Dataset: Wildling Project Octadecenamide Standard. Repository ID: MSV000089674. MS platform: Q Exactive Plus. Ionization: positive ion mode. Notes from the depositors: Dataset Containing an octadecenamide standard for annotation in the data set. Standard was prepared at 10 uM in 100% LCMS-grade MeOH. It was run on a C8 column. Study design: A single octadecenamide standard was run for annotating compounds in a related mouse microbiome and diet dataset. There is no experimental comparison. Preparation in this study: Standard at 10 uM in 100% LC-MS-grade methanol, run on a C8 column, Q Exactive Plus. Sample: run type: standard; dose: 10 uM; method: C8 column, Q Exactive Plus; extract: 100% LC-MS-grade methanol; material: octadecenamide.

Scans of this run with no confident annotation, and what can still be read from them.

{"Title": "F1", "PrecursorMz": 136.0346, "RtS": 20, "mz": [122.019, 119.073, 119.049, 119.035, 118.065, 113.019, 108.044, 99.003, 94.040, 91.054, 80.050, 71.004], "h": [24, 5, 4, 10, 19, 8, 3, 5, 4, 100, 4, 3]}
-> Small ions: 91.054 C7H7+. Possible markers: 91.054 (benzyl or tropylium).

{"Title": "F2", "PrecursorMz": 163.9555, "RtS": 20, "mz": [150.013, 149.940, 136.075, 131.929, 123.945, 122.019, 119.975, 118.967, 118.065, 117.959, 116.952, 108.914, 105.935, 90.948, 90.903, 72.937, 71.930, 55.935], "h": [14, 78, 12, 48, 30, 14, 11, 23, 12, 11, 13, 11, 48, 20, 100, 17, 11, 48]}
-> Likely inorganic or metal-containing ion. (p = 0.80)

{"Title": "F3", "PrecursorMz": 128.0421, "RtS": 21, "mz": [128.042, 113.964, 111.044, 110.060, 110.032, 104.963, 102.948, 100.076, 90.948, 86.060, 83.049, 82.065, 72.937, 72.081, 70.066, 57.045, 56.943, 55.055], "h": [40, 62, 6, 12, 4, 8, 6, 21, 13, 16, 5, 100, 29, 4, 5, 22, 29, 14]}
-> Small ions: 82.065 C5H8N+, 57.045 C2H5N2+, 55.055 C4H7+.

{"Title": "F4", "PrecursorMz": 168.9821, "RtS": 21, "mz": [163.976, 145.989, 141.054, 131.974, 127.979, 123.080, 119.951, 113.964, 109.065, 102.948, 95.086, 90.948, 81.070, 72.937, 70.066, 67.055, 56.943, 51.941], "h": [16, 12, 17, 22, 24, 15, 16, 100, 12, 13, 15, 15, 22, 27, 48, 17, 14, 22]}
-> Likely inorganic or metal-containing ion. (p = 0.80)

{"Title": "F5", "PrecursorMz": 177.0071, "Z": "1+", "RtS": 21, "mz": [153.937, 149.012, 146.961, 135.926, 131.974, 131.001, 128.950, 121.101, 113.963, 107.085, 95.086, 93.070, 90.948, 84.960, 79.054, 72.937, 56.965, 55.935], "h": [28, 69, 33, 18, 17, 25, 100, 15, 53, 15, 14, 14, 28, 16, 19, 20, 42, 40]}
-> Mass differences fit CO to 149.012, CH2O2 to 131.001.

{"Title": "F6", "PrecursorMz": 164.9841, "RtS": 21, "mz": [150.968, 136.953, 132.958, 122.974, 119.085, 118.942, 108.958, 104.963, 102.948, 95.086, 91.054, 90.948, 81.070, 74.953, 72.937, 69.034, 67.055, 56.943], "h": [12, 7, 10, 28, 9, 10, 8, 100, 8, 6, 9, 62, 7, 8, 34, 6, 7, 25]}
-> Likely inorganic or metal-containing ion. (p = 0.80)

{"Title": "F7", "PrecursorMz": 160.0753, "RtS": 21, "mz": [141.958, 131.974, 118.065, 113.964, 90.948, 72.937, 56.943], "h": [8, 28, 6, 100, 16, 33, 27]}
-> Best ion formula, uncertain: C10H10NO+. The call may need more than this one scan. Much of the strong signal is not assigned to this ion.

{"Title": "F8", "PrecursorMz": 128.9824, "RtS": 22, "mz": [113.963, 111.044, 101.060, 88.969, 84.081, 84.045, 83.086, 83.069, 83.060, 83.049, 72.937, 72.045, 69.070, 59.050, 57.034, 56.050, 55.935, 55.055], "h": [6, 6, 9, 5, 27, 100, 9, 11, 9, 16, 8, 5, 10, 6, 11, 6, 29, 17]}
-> Unknown.

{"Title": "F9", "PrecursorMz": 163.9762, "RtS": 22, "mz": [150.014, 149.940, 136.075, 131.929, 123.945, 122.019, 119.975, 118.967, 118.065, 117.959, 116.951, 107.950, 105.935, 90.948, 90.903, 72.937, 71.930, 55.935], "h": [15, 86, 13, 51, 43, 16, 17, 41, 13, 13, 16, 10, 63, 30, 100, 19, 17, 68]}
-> Likely inorganic or metal-containing ion. (p = 0.80)

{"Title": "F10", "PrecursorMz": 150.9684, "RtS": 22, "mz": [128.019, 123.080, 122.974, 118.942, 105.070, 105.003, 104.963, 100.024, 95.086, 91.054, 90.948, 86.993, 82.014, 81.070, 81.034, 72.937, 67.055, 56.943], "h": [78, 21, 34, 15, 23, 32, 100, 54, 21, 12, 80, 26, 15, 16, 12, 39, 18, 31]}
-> Mass differences fit CO to 122.974, CH4O to 118.942, CH2O2 to 104.963, C2H4O2 to 90.948.

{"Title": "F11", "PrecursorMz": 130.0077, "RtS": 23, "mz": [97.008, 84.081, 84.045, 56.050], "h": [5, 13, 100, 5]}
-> Unassigned.

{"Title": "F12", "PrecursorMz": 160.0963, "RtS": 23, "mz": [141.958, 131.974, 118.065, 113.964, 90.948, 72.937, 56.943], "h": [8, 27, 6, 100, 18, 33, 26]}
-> Ion formula C7H14NO3+; adduct and structure open. Much of the strong signal is not assigned to this ion.

{"Title": "F13", "PrecursorMz": 122.0963, "RtS": 23, "mz": [122.096, 105.070, 105.033, 95.049, 94.065, 80.050, 79.055], "h": [8, 100, 29, 7, 11, 5, 25], "assignment": ["C8H12N+ (precursor)", "C8H9+ (NH3 lost)", "", "", "C6H8N+ (C2H4 lost)", "C5H6N+ (C3H6 lost)", "C6H7+ (C2H5N lost)"]}
-> Tentatively Phenethylamine, NCCc1ccccc1 or a related isomer (C8H11N, [M+H]+). Likely class: Benzene and substituted derivatives. (p = 0.62).
Ranked candidates for C8H11N [M+H]+: Phenethylamine, NCCc1ccccc1 (0.44); something else (0.56)

{"Title": "F14", "PrecursorMz": 171.1123, "RtS": 24, "mz": [171.112, 153.091, 147.969, 126.955, 125.096, 107.086, 97.065, 93.070, 89.071, 83.086, 83.049, 79.054, 72.081, 72.045, 71.050, 69.070, 55.055, 53.940], "h": [55, 44, 64, 85, 70, 59, 52, 63, 62, 50, 46, 46, 78, 70, 46, 100, 94, 60], "assignment": ["C8H15N2O2+ (precursor)", "", "", "", "", "", "C6H9O+ (C2H6N2O lost)", "C7H9+ (CH6N2O2 lost)", "C3H9N2O+ (C5H6O lost)", "C6H11+ (C2H4N2O2 lost)", "C5H7O+ (C3H8N2O lost)", "C6H7+ (C2H8N2O2 lost)", "C4H10N+ (C4H5NO2 lost)", "C3H6NO+ (C5H9NO lost)", "C4H7O+ (C4H8N2O lost)", "C5H9+ (C3H6N2O2 lost)", "C4H7+ (C4H8N2O2 lost)", ""]}
-> Best ion formula, uncertain: C8H15N2O2+. (p = 0.80).
Ranked candidates for C8H14N2O2 [M+H]+: 2-methyl-5-propan-2-yl-2,5-dihydropyrazine-3,6-diol, CC1N=C(O)C(C(C)C)N=C1O (0.22); 1-oxa-2,3-diazacycloundec-2-en-11-one, O=C1CCCCCCCN=NO1 (0.03); something else (0.75)

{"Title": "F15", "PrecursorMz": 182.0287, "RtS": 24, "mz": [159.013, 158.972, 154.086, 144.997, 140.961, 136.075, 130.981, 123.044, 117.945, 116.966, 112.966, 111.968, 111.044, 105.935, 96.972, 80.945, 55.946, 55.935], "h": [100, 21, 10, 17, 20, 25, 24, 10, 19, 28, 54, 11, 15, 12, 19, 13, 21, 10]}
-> Likely inorganic or metal-containing ion. (p = 0.80)
